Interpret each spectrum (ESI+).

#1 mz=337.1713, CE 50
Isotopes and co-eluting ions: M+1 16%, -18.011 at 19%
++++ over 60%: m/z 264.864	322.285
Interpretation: Composition C12H25N4O7+; not identified further. This scan alone may not settle the call. Much of the strong signal is not assigned to this ion. RT 830 s.

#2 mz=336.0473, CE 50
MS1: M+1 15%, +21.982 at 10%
++ 5 to 25%: m/z 151.224	239.095	303.495
+++ 25 to 60%: m/z 97.028 [C5H5O2+]
++++ over 60%: m/z 124.039 [C6H6NO2+ from *[n+]1cccc(C(=O)[O-])c1]
Interpretation: [M+H]+ of C11H14NO9P: nicotinate mononucleotide, O=C([O-])c1ccc[n+](C2OC(COP(=O)(O)O)C(O)C2O)c1. (p = 0.93). RT 831 s.
Structure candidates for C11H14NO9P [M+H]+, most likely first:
- nicotinate mononucleotide, O=C([O-])c1ccc[n+](C2OC(COP(=O)(O)O)C(O)C2O)c1 (0.93)
- other (0.07)

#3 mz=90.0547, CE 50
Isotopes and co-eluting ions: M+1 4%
+++ 25 to 60%: m/z 72.081
++++ over 60%: m/z 44.049 [C2H6N+]
Interpretation: Ion C3H8NO2+, likely [M+H]+ of C3H7NO2; structure open. Class: Carboxylic acids and derivatives. (p = 0.98). RT 831 s.
Structure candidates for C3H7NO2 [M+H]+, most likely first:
- Alanine, CC(N)C(=O)O (0.25)
- Sarcosine, CNCC(=O)O (0.13)
- other (0.62)

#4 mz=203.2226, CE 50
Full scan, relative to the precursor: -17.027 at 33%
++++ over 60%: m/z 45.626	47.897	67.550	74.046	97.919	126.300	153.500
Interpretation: Composition C10H27N4+; not identified further. This scan alone may not settle the call. Much of the strong signal is not assigned to this ion. RT 829 s.

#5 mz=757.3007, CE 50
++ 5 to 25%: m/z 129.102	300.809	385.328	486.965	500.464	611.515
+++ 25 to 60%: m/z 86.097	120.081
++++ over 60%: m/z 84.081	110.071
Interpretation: Fragments with one fitting formula: 129.102 C6H13N2O+, 120.081 C8H10N+, 110.071 C5H8N3+, 86.097 C5H12N+, 84.081 C5H10N+. Possible markers: 120.081 (phenylalanine immonium), 110.071 (histidine immonium), 86.097 (leucine or isoleucine immonium). Formula: undetermined. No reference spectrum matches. The spectrum may be mixed. RT 829 s.

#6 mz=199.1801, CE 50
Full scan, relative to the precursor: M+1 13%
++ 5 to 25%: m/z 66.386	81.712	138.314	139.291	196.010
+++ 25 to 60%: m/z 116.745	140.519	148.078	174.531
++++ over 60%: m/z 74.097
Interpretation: Ion C11H23N2O+, likely [M+H]+ of C11H22N2O; structure open. Much of the strong signal is not assigned to this ion. RT 831 s.

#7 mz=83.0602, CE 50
+++ 25 to 60%: m/z 83.060 [C4H7N2+ precursor]
++++ over 60%: m/z 42.034 [C2H4N+]
Interpretation: Composition C4H7N2+; not identified further. This scan alone may not settle the call. (p = 0.98). RT 828 s.

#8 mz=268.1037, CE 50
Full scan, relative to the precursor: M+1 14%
++ 5 to 25%: m/z 53.310	77.176	77.663	85.859	261.520
++++ over 60%: m/z 136.062 [C5H6N5+]
Interpretation: Composition C10H14N5O4+; not identified further. This scan alone may not settle the call. (p = 0.97). RT 830 s.
Structure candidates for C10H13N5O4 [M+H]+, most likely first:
- 2-(hydroxymethyl)-5-(2-imino-1H-purin-9-yl)oxolane-3,4-diol, N=c1nc2c(c[nH]1)ncn2C1OC(CO)C(O)C1O (0.14)
- Adenosine, Nc1ncnc2c1ncn2C1OC(CO)C(O)C1O (0.06)
- Nc1nncc2c1ncn2C1OC(CO)C(O)C1O (0.03)
- other (0.77)

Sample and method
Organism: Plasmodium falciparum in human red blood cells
Mass spectrometer: Thermo Orbitrap Exploris 240
Sample: time: 12 h; material: red blood cells; strain: PfD7-GFP; health: infected; treatment: vehicle (DMSO); chromatography: HILIC; Atlantis Premier BEH Z-HILIC (100 x 2.1mm, 1.7um)
Project: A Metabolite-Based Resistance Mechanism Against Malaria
